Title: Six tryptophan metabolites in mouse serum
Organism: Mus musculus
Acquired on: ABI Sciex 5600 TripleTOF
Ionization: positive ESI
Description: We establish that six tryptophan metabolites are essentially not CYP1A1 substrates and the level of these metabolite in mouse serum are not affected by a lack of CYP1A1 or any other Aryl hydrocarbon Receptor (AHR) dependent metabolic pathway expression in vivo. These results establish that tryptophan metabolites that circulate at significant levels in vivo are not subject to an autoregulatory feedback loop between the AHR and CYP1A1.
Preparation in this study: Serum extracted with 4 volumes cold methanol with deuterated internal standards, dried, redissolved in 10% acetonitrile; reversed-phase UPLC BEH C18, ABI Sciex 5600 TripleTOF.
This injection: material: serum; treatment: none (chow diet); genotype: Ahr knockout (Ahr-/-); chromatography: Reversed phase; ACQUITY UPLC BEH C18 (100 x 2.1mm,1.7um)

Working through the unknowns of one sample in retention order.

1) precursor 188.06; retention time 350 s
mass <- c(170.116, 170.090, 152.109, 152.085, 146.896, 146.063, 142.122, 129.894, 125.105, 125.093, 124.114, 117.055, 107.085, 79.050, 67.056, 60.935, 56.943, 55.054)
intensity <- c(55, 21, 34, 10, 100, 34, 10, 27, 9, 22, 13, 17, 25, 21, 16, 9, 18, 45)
Reads as inorganic or metal-containing ion. A better scan would help confirm this. (p = 0.78)

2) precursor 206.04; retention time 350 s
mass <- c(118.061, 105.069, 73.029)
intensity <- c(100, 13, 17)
Reads as siloxane background ion. A better scan would help confirm this. (p = 0.93)

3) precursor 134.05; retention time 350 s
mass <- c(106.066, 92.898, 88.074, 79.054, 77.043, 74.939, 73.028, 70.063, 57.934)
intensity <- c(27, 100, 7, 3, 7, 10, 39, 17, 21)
Reads as inorganic or metal-containing ion. A better scan would help confirm this. (p = 0.78)

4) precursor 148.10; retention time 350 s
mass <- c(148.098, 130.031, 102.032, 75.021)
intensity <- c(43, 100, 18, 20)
Reads as inorganic or metal-containing ion. A better scan would help confirm this. (p = 0.75)

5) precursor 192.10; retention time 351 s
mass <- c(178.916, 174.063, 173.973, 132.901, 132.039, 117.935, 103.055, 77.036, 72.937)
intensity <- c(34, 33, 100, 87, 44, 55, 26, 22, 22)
Reads as inorganic or metal-containing ion. A better scan would help confirm this. (p = 0.78)

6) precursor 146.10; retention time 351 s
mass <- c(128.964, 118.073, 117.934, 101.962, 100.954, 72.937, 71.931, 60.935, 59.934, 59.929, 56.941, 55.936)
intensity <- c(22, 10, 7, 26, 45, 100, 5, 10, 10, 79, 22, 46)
Reads as inorganic or metal-containing ion. (p = 0.80)

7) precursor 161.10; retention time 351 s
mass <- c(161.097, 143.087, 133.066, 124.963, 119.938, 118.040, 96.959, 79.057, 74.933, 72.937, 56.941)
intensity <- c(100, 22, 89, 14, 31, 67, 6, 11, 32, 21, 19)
Reads as inorganic or metal-containing ion. A better scan would help confirm this. (p = 0.78)

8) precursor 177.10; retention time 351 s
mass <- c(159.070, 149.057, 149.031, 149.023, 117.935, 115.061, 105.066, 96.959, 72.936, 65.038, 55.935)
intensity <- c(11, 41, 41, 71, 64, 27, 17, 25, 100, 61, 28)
Small ions: 65.038 C5H5+.

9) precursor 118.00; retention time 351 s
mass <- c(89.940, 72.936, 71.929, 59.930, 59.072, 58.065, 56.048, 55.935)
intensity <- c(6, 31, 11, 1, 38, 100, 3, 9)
Reads as inorganic or metal-containing ion. A better scan would help confirm this. (p = 0.78)

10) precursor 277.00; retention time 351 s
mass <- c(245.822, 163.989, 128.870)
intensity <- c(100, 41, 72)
Reads as inorganic or metal-containing ion. A better scan would help confirm this. (p = 0.78)

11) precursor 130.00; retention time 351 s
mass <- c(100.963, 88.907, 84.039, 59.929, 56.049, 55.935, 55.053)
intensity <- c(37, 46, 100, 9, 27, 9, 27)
Reads as inorganic or metal-containing ion. A better scan would help confirm this. (p = 0.78)

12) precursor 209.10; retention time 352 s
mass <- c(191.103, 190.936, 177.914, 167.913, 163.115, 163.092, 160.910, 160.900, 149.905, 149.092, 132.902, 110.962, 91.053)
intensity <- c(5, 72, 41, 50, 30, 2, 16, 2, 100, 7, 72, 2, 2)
Reads as inorganic or metal-containing ion. (p = 0.80)

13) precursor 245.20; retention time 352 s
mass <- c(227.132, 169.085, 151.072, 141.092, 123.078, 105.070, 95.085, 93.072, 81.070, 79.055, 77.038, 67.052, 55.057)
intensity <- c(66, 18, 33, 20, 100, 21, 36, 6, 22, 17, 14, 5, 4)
Small ions: 105.070 C8H9+, 81.070 C6H9+, 79.055 C6H7+, 77.038 C6H5+.

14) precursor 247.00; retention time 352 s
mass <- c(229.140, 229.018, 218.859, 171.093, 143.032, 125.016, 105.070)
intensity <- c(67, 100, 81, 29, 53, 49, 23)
Reads as inorganic or metal-containing ion. A better scan would help confirm this. (p = 0.78)

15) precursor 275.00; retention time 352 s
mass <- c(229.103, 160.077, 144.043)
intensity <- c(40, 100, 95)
Reads as inorganic or metal-containing ion. A better scan would help confirm this. (p = 0.78)
